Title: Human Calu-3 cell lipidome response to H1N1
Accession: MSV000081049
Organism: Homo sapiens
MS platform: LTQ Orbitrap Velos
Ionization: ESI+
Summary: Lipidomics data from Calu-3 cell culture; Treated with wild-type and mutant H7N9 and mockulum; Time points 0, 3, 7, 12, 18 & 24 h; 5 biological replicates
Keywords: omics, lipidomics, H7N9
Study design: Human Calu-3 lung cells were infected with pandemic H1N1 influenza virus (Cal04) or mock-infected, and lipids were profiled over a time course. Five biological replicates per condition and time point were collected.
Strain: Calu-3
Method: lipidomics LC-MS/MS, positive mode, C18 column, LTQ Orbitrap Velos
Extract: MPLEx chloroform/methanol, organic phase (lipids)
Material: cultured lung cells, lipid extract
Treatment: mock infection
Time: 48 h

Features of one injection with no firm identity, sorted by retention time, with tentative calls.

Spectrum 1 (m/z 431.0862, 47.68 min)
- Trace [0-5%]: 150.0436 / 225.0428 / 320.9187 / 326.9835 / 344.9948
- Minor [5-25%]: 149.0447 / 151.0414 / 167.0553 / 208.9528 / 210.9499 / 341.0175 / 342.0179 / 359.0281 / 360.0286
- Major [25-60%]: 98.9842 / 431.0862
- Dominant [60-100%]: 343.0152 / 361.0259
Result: Likely metal adduct ion.

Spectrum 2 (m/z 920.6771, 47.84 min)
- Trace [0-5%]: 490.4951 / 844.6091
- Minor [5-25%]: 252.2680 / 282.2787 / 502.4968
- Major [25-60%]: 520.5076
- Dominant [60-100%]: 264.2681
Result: C48H94N3O13+; most likely C48H90N2O13 as [M+NH4]+. No structure assigned.
Peak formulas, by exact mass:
- 252.2680 C17H34N+
- 264.2681 C18H34N+
- 282.2787 C18H36NO+
- 502.4968 C34H64NO+
- 520.5076 C34H66NO2+
Structure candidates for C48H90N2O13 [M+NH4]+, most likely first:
- CCCCCCCCCCCCCC=CC(O)C(COC1OC(CO)C(OC2OC(CO)C(O)C(O)C2NC(C)=O)C(O)C1O)NC(=O)CCCCCCCCCCCCCCC (in silico) (9%)
- CCCCCCCCCCCCCC=CC(O)C(COC1OC(CO)C(OC2OC(CO)C(O)C(O)C2O)C(O)C1NC(C)=O)NC(=O)CCCCCCCCCCCCCCC (3%)
- none of these (88%)

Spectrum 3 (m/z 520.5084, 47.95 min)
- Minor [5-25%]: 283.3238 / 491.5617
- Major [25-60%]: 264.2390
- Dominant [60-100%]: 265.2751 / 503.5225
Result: The ion is C34H66NO2+. A better scan would help confirm this. Much of the strong signal is not assigned to this ion.

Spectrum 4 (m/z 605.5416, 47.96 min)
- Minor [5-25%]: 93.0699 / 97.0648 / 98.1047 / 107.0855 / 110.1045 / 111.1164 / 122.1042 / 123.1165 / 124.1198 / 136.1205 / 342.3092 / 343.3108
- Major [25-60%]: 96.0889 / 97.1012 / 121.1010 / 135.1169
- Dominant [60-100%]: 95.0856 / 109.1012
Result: Ion formula probably C39H71O4+.

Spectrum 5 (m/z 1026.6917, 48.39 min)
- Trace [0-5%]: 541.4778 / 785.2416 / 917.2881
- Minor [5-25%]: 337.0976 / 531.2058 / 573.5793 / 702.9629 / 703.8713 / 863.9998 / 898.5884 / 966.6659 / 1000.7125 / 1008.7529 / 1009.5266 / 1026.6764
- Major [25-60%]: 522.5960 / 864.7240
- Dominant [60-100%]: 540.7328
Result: Ion formula probably C52H100NO18+. A better scan would help confirm this. Much of the strong signal is not assigned to this ion.

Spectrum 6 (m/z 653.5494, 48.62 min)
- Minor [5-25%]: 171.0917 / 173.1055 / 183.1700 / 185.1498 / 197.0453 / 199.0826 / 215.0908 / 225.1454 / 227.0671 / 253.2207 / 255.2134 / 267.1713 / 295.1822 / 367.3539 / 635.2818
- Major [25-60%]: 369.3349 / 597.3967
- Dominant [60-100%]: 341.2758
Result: The ion is C43H73O4+. A better scan would help confirm this.

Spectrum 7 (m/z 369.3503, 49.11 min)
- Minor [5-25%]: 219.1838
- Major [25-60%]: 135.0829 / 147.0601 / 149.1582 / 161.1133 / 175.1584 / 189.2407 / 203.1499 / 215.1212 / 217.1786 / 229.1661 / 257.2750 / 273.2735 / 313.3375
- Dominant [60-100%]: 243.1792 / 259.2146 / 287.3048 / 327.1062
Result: The ion is C27H45+. A better scan would help confirm this. Much of the strong signal is not assigned to this ion.

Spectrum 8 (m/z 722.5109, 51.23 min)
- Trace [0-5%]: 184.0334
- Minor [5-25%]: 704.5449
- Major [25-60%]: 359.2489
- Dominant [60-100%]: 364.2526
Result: Ion formula probably C41H73NO7P+.

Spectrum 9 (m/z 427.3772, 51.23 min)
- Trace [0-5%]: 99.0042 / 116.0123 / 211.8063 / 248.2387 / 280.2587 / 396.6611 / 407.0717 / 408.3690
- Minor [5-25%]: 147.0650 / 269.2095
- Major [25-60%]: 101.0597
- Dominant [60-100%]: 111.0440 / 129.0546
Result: C26H51O4+; most likely C26H50O4 as [M+H]+. No structure assigned. Likely class: Fatty Acyls.
Peak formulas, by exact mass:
- 101.0597 C5H9O2+
- 111.0440 C6H7O2+
- 129.0546 C6H9O3+
- 147.0650 C6H11O4+
Structure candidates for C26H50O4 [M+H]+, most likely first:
- bis(8-methylnonyl) hexanedioate, CC(C)CCCCCCCOC(=O)CCCCC(=O)OCCCCCCCC(C)C (21%)
- didecyl hexanedioate, CCCCCCCCCCOC(=O)CCCCC(=O)OCCCCCCCCCC (8%)
- bis(5-methyl-2-propan-2-ylhexyl) hexanedioate, CC(C)CCC(COC(=O)CCCCC(=O)OCC(CCC(C)C)C(C)C)C(C)C (3%)
- none of these (68%)

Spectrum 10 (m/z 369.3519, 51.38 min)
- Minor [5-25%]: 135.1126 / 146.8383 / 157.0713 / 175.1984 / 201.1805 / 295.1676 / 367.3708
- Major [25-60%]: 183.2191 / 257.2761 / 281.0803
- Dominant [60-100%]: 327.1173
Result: The ion is C27H45+. A better scan would help confirm this.

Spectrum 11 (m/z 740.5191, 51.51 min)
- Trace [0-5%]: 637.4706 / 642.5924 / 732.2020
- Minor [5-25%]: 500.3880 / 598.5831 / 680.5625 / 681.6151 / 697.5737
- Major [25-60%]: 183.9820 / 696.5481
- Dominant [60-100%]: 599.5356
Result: The ion is C41H75NO8P+. A better scan would help confirm this. Much of the strong signal is not assigned to this ion.

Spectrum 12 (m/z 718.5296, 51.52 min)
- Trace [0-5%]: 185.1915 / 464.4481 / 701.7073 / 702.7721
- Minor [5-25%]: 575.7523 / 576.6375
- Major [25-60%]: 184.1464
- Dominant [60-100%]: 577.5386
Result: Ion formula probably C39H75NO8P+. What was isolated is the M+2 isotope of that ion.

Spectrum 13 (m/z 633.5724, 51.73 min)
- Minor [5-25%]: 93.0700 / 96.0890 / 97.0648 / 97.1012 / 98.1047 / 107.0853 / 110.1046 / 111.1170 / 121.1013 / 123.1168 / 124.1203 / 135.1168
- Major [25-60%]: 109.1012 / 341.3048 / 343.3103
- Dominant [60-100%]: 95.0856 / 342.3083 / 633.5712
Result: Ion formula probably C41H75O4+. What was isolated is the M+2 isotope of that ion.

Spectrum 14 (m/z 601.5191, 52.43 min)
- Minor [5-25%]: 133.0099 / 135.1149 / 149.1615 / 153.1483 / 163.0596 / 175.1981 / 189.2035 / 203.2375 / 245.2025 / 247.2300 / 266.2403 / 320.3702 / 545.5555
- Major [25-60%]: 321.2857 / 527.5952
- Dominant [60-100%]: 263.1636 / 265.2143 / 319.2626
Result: Ion formula probably C39H69O4+.

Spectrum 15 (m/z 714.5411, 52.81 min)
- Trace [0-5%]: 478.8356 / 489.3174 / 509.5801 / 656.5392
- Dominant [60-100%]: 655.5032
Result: Probably PC O-30:0, C38H78NO7P, as [M+Na]+. A better scan would help confirm this.

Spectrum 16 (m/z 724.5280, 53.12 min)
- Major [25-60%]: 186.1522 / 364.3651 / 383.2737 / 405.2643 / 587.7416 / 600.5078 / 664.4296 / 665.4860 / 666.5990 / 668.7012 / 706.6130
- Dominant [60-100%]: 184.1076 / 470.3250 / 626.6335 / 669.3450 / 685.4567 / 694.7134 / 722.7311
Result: The ion is C41H75NO7P+. A better scan would help confirm this.

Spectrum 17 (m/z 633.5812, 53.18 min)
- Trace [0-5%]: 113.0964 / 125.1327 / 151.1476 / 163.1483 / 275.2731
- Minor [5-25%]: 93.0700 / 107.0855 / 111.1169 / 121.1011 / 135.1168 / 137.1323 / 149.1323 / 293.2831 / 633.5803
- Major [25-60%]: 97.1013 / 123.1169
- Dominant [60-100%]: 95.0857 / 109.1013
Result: Ion formula probably C41H77O4+.
Peak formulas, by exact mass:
- 93.0700 C7H9+
- 95.0857 C7H11+
- 97.1013 C7H13+
- 107.0855 C8H11+
- 109.1013 C8H13+
- 111.1169 C8H15+
- 121.1011 C9H13+
- 123.1169 C9H15+
- 135.1168 C10H15+
- 137.1323 C10H17+
- 149.1323 C11H17+
- 163.1483 C12H19+
- 293.2831 C20H37O+
- 633.5803 C41H77O4+ (precursor)

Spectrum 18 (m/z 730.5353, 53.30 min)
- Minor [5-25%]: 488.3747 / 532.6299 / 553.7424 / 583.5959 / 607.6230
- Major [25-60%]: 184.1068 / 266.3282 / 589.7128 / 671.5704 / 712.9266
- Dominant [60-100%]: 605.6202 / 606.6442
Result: The ion is C40H77NO8P+. A better scan would help confirm this. Much of the strong signal is not assigned to this ion.

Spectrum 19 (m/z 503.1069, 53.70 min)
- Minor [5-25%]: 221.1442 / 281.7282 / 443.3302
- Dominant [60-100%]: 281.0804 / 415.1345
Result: Likely siloxane background ion. A better scan would help confirm this.

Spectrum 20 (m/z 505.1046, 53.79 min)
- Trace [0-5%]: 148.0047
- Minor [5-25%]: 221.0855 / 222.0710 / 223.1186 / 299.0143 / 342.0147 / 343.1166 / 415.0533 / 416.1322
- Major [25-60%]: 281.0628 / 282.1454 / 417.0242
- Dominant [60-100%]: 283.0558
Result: Likely siloxane background ion. A better scan would help confirm this.

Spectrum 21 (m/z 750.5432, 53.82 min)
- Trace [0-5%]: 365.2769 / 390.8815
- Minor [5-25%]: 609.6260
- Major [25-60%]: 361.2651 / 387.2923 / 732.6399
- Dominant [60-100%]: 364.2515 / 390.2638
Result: Ion formula probably C43H77NO7P+. Likely class: Glycerophospholipids.
Peak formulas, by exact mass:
- 387.2923 C28H37N+•
- 390.2638 C23H36NO4+

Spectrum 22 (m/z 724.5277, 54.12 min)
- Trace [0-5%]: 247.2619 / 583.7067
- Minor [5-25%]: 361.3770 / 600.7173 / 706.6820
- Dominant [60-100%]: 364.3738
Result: Ion formula probably C41H75NO7P+. Much of the strong signal is not assigned to this ion.

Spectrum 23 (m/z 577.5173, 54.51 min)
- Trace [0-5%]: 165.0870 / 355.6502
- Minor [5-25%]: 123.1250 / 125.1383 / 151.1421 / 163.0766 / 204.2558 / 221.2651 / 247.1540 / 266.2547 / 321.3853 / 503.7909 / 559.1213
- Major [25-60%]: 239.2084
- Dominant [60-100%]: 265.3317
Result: The ion is C37H69O4+. A better scan would help confirm this.

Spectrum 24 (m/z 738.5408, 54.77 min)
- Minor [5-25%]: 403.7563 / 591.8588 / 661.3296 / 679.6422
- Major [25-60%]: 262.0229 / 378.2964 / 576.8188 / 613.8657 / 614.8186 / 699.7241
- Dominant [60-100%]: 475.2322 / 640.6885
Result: The ion is C42H77NO7P+. A better scan would help confirm this.

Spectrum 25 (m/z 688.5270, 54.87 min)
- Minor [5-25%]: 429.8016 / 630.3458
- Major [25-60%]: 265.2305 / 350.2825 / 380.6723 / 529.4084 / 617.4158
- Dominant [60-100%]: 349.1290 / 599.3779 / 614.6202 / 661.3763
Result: Ion formula probably C38H75NO7P+.
